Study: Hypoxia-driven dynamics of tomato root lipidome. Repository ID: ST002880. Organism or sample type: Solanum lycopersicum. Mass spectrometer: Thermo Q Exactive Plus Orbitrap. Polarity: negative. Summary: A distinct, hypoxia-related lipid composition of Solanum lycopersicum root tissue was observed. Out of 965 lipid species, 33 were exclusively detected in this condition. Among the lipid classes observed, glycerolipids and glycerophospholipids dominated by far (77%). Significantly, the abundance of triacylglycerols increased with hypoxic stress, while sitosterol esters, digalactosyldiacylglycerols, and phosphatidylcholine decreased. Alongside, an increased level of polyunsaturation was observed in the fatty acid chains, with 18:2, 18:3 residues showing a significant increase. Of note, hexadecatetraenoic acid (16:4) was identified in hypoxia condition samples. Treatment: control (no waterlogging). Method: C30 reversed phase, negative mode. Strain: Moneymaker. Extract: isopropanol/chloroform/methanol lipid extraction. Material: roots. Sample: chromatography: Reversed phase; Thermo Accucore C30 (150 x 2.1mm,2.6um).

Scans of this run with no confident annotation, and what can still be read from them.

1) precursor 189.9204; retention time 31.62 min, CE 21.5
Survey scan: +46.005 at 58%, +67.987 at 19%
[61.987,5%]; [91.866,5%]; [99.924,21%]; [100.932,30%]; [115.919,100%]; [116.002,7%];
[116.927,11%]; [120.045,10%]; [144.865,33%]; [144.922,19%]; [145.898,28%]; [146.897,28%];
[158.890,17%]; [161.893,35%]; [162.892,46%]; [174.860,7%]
Likely inorganic or metal-containing ion. Estimated probability 0.80.

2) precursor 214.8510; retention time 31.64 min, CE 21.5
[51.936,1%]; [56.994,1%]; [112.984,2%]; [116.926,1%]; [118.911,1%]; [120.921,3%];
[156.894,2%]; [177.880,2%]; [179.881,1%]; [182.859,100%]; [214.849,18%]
Likely inorganic or metal-containing ion. This scan alone may not settle the call. Estimated probability 0.78. The spectrum may be mixed.

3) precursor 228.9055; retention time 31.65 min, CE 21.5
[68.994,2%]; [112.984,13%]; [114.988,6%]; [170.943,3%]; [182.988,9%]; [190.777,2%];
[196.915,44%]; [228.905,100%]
Likely inorganic or metal-containing ion. Estimated probability 0.80.

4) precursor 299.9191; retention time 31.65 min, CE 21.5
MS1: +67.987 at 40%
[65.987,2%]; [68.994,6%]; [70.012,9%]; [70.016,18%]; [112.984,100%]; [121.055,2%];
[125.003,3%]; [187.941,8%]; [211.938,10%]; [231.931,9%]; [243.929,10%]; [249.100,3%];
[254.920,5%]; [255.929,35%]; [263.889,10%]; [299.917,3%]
Likely inorganic or metal-containing ion. Estimated probability 0.80.

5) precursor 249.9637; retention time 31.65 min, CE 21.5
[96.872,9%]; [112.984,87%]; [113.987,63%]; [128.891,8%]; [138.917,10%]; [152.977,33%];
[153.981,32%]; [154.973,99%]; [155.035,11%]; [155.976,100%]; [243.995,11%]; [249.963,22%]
Likely inorganic or metal-containing ion. Estimated probability 0.80. The spectrum may be mixed.

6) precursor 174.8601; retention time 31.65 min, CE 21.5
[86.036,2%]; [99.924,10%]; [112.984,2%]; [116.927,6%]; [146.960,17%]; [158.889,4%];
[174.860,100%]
Likely inorganic or metal-containing ion. Estimated probability 0.80.

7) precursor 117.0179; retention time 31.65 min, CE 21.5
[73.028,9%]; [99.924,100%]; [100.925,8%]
Likely inorganic or metal-containing ion. This scan alone may not settle the call. Estimated probability 0.78. The spectrum may be mixed.

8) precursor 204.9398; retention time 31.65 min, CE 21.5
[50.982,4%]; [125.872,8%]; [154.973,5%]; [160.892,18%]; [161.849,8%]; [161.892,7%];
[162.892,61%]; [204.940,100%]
Likely inorganic or metal-containing ion. Estimated probability 0.80.

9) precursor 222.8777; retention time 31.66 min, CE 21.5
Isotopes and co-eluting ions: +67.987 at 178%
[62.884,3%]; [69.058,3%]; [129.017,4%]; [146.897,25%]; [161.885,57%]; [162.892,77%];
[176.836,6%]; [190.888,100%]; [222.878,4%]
Likely inorganic or metal-containing ion. Estimated probability 0.80.

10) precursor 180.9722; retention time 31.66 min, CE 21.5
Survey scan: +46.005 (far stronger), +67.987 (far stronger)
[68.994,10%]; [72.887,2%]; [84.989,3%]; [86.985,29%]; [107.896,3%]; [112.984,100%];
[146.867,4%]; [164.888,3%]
Likely inorganic or metal-containing ion. Estimated probability 0.80.

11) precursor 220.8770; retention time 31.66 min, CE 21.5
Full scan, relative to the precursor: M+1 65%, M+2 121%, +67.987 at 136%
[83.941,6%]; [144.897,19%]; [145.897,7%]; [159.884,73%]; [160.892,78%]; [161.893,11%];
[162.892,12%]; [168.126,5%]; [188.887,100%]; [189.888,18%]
Likely inorganic or metal-containing ion. Estimated probability 0.80.

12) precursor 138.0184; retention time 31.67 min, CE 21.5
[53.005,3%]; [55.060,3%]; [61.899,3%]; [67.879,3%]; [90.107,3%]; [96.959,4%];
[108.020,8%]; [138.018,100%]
Likely inorganic or metal-containing ion. This scan alone may not settle the call. Estimated probability 0.78.

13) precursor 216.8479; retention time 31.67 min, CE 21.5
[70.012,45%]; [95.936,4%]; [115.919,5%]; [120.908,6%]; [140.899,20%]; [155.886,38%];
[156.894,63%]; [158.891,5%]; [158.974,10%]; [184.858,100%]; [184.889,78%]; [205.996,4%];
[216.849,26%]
Likely inorganic or metal-containing ion. Estimated probability 0.80. The spectrum may be mixed.

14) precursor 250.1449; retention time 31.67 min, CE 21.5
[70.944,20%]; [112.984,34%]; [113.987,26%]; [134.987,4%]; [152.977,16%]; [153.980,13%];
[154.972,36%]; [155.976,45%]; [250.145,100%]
Likely inorganic or metal-containing ion. Estimated probability 0.80. The spectrum may be mixed.

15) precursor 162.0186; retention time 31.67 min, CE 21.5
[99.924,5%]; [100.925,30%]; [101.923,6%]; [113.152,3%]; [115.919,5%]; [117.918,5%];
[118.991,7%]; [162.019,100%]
Likely inorganic or metal-containing ion. Estimated probability 0.80.

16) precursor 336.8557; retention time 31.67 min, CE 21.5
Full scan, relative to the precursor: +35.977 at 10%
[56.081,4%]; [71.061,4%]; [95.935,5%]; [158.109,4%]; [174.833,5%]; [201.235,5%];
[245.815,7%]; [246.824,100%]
Likely inorganic or metal-containing ion. Estimated probability 0.65.

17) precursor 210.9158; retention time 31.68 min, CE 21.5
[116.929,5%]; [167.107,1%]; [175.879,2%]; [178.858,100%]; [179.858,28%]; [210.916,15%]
Likely inorganic or metal-containing ion. Estimated probability 0.80. The spectrum may be mixed.

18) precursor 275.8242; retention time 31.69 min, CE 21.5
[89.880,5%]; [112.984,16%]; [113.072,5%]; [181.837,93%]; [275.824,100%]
Likely inorganic or metal-containing ion. Estimated probability 0.65.

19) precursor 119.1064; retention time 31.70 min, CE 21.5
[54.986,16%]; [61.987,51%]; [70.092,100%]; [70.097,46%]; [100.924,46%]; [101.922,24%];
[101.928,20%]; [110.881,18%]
Likely inorganic or metal-containing ion. This scan alone may not settle the call. Estimated probability 0.78. The spectrum may be mixed.

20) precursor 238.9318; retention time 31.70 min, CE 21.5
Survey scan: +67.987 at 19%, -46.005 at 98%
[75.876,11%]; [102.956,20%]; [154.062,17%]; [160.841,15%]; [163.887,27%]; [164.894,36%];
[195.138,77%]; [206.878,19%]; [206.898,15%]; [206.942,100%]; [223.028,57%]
Likely inorganic or metal-containing ion. Estimated probability 0.80.

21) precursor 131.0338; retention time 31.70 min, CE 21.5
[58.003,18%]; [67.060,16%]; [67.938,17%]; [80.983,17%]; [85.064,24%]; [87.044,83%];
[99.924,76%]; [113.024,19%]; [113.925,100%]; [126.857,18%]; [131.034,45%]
Mass differences fit CO2 to 87.044. The spectrum may be mixed.

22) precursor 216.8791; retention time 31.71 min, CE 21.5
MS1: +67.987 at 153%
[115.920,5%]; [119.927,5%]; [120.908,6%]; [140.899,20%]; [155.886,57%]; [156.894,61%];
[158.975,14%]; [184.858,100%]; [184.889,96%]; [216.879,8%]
Likely inorganic or metal-containing ion. Estimated probability 0.80.
